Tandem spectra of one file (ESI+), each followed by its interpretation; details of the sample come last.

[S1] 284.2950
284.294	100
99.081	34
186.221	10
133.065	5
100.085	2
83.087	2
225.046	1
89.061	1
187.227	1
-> Low-mass fragments fit 99.081 C6H11O+. Ranked ion formulas (unconfirmed): C18H38NO+ (score 0.13, explains 31%). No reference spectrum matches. Elutes at 4.5 min.

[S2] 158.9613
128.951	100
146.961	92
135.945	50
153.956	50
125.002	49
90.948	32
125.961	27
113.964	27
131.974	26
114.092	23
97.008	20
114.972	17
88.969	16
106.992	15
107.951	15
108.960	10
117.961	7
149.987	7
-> Likely inorganic or metal-containing ion. Elutes at 4.7 min.

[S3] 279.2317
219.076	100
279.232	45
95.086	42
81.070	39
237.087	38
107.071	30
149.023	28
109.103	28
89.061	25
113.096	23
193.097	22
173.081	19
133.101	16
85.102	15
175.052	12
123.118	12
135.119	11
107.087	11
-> Ion formula probably C18H31O2+. A better scan would help confirm this. Much of the strong signal is not assigned to this ion. Elutes at 4.8 min.

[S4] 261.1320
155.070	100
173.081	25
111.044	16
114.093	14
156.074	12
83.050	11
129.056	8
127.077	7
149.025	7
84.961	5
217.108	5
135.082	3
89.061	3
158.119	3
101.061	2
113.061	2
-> Reads as magnesium adduct ion (MgC12H19N3O2+). Elutes at 4.4 min.

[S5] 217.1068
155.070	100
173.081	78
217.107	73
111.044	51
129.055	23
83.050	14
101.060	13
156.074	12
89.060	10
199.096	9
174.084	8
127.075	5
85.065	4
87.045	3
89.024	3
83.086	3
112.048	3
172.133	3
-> Ion formula probably C9H14N4NaO+. The call may need more than this one scan. Elutes at 4.8 min.

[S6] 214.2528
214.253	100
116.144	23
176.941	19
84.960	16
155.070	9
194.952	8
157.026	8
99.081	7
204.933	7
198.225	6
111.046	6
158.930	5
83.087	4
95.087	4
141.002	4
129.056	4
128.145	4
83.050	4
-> Low-mass fragments fit 116.144 C7H18N+. Formula: undetermined. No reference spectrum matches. Elutes at 4.5 min.

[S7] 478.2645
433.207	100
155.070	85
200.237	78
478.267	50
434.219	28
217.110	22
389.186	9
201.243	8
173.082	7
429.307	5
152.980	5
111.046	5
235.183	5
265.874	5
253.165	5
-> Neutral losses: C2H7N to 433.207. Ion formula probably C22H40NO10+. A better scan would help confirm this. Elutes at 4.6 min.

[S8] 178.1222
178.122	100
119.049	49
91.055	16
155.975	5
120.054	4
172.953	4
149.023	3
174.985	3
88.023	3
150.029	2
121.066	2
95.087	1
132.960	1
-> Neutral losses: C3H9N to 119.049. Low-mass fragments fit 91.055 C7H7+. Formula: undetermined. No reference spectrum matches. Elutes at 4.8 min.

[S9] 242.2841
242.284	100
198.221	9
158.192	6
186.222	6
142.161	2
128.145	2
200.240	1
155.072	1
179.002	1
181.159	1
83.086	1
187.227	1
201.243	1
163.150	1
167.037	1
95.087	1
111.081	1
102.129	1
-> Neutral losses: C4H8 to 186.222. Low-mass fragments fit 102.129 C6H16N+. Formula: undetermined. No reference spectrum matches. Elutes at 4.7 min.

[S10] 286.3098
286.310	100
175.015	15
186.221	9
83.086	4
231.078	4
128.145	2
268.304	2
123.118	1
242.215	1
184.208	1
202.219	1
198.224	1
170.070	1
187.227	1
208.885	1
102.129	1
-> Low-mass fragments fit 83.086 C6H11+. Formula: undetermined. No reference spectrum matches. Elutes at 4.5 min.

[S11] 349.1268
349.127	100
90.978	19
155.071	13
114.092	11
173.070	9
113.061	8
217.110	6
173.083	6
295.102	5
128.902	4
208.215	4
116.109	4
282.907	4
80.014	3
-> Low-mass fragments fit 173.083 C9H9N4+, 155.071 C8H11O3+, 114.092 C6H12NO+, 113.061 C6H9O2+, 80.014 C4H2NO+. Formula: undetermined. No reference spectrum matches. Elutes at 4.7 min.

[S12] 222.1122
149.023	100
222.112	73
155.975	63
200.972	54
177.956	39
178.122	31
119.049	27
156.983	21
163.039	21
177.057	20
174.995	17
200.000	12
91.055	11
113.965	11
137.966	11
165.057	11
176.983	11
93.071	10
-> Neutral losses: CO2 to 178.122, C3H9N to 163.039. Peaks explained: 163.039 C9H7O3+, 149.023 C8H5O3+, 119.049 C8H7O+, 91.055 C7H7+. Ion formula probably C12H16NO3+. Elutes at 4.8 min.

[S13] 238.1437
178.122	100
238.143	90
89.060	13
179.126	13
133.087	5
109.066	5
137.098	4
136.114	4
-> Neutral losses: C2H4O2 to 178.122. Low-mass fragments fit 89.060 C4H9O2+. Formula: undetermined. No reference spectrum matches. Elutes at 4.4 min.

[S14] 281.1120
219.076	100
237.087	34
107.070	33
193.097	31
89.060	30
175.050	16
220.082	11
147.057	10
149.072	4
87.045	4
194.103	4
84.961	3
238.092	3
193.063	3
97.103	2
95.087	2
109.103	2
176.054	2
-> Low-mass fragments fit 107.070 C4H11O3+, 89.060 C4H9O2+. Formula: undetermined. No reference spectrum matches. Elutes at 4.5 min.

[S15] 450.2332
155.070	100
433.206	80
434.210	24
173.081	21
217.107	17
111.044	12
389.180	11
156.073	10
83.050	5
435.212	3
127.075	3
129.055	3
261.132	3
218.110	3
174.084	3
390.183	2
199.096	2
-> Neutral losses: NH3 to 433.206. Ion formula probably C20H36NO10+. A better scan would help confirm this. Elutes at 4.6 min.

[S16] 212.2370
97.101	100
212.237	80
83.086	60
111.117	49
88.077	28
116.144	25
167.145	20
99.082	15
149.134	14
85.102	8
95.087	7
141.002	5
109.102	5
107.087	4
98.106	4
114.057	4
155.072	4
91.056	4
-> Low-mass fragments fit 116.144 C7H18N+, 111.117 C8H15+, 97.101 C7H13+, 83.086 C6H11+. Formula: undetermined. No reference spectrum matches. Elutes at 4.5 min.

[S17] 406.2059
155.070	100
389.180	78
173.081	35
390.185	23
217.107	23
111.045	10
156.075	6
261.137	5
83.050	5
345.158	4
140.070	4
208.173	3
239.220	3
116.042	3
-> Neutral losses: NH3 to 389.180. Low-mass fragments fit 111.045 C6H7O2+. Formula: undetermined. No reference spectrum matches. Elutes at 4.7 min.

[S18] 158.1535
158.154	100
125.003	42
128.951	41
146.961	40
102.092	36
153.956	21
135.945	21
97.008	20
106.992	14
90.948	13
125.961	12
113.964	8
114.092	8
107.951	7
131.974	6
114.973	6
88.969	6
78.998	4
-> Neutral losses: C4H8 to 102.092. Low-mass fragments fit 114.092 C6H12NO+, 102.092 C5H12NO+. Formula: undetermined. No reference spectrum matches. Elutes at 4.3 min.

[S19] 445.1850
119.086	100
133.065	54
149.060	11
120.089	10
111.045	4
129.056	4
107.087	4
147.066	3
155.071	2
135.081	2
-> C19H34KO9+; most likely C19H34O9 as [M+K]+. No structure assigned. This ion alone may not settle the call. Elutes at 4.4 min.

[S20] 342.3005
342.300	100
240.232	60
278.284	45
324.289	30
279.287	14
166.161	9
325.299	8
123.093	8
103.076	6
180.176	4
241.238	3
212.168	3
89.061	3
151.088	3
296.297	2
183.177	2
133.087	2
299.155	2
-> Neutral losses: CH2O2 + H2O to 278.284. Low-mass fragments fit 103.076 C5H11O2+. Formula: undetermined. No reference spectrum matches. Elutes at 4.6 min.

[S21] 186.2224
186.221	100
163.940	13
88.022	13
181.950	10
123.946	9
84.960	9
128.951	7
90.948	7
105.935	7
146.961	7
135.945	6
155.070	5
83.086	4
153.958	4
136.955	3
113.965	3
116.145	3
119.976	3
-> Ion formula probably C12H28N+. Possibly formed in the source. Elutes at 4.3 min.

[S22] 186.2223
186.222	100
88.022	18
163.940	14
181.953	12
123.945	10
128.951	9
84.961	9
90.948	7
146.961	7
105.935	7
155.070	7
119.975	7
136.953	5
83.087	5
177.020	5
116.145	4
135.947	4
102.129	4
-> Ion formula probably C12H28N+. Possibly formed in the source. Elutes at 4.7 min.

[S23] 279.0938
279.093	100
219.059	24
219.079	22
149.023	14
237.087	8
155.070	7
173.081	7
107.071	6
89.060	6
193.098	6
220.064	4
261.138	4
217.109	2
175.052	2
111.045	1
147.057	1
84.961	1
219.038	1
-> Low-mass fragments fit 107.071 C4H11O3+, 89.060 C4H9O2+. Formula: undetermined. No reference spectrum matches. Elutes at 4.5 min.

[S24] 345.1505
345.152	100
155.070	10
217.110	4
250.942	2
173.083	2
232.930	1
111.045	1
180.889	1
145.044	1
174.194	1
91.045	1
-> Low-mass fragments fit 173.083 C9H9N4+, 111.045 C6H7O2+. Formula: undetermined. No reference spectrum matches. Elutes at 4.3 min.

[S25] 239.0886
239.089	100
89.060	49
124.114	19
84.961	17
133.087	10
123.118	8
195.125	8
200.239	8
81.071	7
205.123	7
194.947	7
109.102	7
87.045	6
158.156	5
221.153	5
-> Low-mass fragments fit 133.087 C6H13O3+, 109.102 C8H13+, 89.060 C4H9O2+. Formula: undetermined. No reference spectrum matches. Elutes at 4.7 min.

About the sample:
Species: Homo sapiens
Instrument: Q Exactive
Study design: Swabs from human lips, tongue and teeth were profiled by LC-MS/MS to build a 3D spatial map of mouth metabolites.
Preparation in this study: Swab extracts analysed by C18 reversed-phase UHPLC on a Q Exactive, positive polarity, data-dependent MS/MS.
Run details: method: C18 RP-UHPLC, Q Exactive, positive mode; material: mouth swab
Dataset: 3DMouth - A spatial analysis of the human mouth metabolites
